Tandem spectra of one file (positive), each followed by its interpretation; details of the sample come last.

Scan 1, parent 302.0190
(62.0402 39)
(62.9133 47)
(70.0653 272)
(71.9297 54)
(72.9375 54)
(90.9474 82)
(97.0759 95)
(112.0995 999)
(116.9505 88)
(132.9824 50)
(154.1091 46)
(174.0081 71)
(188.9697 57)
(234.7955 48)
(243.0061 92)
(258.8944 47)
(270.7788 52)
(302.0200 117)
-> Low-mass fragments fit 97.0759 C5H9N2+, 70.0653 C4H8N+. RT 154 s.

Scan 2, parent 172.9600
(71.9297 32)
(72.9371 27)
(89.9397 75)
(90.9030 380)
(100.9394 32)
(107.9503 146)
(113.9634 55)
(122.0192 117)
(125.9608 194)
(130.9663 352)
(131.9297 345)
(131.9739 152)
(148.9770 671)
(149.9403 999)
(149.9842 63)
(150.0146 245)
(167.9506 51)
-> Likely inorganic or metal-containing ion. Confidence 0.80. RT 154 s.

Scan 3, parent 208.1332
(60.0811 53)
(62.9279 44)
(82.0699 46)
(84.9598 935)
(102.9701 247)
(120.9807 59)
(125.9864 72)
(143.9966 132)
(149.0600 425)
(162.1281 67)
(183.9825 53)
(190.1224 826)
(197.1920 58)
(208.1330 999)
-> The ion is C12H18NO2+. This scan alone may not settle the call. RT 129 s.

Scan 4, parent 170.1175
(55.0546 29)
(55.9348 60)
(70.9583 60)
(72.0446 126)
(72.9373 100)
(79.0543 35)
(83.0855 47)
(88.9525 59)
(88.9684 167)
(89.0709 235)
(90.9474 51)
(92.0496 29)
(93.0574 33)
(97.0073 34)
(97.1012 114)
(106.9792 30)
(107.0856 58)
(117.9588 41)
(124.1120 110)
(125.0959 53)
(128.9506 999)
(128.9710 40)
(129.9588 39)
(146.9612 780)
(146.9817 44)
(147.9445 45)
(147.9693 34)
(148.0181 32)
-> The ion is C9H16NO2+. Some main peaks are unassigned, so the spectrum may be mixed. RT 154 s.

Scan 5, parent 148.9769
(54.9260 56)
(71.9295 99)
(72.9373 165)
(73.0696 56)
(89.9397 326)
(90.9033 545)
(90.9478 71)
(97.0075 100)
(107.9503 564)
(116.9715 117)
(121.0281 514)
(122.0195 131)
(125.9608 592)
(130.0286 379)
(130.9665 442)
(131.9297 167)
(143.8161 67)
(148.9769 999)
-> Likely inorganic or metal-containing ion. Confidence 0.80. RT 139 s.

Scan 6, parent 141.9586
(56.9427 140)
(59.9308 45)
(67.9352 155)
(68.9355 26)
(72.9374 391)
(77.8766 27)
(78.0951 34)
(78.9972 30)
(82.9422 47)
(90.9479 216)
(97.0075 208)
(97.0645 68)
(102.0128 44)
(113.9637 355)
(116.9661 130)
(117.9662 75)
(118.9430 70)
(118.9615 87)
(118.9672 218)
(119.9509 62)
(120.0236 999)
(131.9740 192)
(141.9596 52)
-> Likely inorganic or metal-containing ion. Confidence 0.80. RT 131 s.

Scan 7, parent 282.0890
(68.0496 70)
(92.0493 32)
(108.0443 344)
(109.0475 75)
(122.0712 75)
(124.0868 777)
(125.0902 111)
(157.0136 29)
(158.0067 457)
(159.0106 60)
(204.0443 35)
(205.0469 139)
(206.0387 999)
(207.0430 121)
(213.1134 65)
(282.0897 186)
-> Low-mass fragments fit 124.0868 C6H10N3+, 122.0712 C6H8N3+, 108.0443 C6H6NO+, 68.0496 C4H6N+. RT 143 s.

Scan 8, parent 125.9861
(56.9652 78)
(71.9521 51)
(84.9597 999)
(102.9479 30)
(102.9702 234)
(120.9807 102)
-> Likely calcium adduct ion: CaC3H4NO2+. Confidence 0.65. RT 140 s.

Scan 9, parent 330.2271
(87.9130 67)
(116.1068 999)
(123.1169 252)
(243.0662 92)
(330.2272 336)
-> Ion formula probably C17H32NO5+. Confidence 0.76. RT 154 s.
Peaks:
- 116.1068 = C6H14NO+
- 123.1169 = C9H15+
- 330.2272 = precursor

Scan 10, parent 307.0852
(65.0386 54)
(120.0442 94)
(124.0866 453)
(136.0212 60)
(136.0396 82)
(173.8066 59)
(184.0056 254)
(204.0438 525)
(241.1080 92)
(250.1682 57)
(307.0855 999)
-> Likely Cc1cc(C)nc(NS(=O)(=O)c2ccc(NC=O)cc2)n1 (C13H14N4O3S, [M+H]+). Confidence 0.70. RT 141 s.
Peaks:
- 65.0386 = C5H5+
- 120.0442 = C7H6NO+
- 124.0866 = C6H10N3+
- 136.0212 = C7H6NS+
- 136.0396 = C7H6NO2+
- 184.0056 = C7H6NO3S+
- 204.0438 = C6H10N3O3S+
- 241.1080 = C13H13N4O+
- 307.0855 = precursor
Candidates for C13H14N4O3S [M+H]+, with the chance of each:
- Cc1cc(C)nc(NS(=O)(=O)c2ccc(NC=O)cc2)n1: 0.70
- not listed: 0.30

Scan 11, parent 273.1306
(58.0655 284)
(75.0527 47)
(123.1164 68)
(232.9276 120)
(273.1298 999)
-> Likely inorganic or metal-containing ion. This scan alone may not settle the call. Confidence 0.78. RT 135 s.

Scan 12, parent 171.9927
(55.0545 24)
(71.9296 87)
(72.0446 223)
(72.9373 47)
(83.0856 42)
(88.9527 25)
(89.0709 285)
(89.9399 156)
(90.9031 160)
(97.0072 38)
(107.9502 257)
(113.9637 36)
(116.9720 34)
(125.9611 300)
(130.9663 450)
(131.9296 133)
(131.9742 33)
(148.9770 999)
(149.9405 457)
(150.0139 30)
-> Likely inorganic or metal-containing ion. Confidence 0.80. RT 144 s.

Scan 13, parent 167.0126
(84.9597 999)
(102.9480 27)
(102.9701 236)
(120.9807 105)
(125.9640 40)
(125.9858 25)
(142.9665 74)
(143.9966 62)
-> Likely inorganic or metal-containing ion. Confidence 0.80. RT 147 s.

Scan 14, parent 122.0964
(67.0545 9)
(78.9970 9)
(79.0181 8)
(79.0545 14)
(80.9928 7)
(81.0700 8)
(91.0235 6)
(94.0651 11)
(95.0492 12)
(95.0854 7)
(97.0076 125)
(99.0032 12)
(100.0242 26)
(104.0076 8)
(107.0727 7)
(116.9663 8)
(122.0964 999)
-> Ion formula probably C8H12N+. RT 132 s.

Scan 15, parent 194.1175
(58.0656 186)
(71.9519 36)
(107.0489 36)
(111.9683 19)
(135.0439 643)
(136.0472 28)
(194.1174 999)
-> Tentatively (4-carboxyphenyl)methyl-trimethylazanium, C[N+](C)(C)Cc1ccc(C(=O)O)cc1 or a related isomer (C11H16NO2, [M]+). Confidence 0.52. RT 128 s.
Peaks:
- 58.0656 = C3H8N+
- 107.0489 = C7H7O+
- 135.0439 = C8H7O2+
- 194.1174 = precursor
Candidates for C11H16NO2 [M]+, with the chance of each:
- (4-carboxyphenyl)methyl-trimethylazanium, C[N+](C)(C)Cc1ccc(C(=O)O)cc1: 0.40
- (3-carboxyphenyl)methyl-trimethylazanium, C[N+](C)(C)Cc1cccc(C(=O)O)c1: 0.06
- not listed: 0.54

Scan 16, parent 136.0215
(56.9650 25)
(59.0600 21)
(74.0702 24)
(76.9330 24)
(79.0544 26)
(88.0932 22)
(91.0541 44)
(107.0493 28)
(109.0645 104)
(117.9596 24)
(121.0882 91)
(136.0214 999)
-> Not annotated. RT 149 s.

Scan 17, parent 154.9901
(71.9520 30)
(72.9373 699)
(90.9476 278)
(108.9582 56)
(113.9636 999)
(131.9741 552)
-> Likely inorganic or metal-containing ion. Confidence 0.80. RT 151 s.

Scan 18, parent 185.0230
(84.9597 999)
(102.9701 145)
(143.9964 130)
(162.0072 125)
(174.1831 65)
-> Likely calcium adduct ion: CaC5H9N2O3+. This scan alone may not settle the call. Confidence 0.91. RT 142 s.

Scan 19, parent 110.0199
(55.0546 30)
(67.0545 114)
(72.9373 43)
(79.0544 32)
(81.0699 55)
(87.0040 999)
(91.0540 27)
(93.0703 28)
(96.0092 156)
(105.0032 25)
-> Likely magnesium adduct ion: MgC2H4N3O+. This scan alone may not settle the call. Confidence 0.90. RT 145 s.

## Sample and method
Organism or sample type: Homo sapiens
Mass spectrometer: Q Exactive
Study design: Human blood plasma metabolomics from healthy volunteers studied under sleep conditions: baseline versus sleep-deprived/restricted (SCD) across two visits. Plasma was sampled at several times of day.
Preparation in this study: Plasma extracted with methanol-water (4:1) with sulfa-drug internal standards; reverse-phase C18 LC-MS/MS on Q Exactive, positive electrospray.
This injection: method: C18 positive mode Q Exactive; material: blood plasma; extract: methanol-water (4:1); clinical group: sleep deprivation; sampling clock time: 23:15; time: Visit1
Study: ONR Primary - Human-Plasma
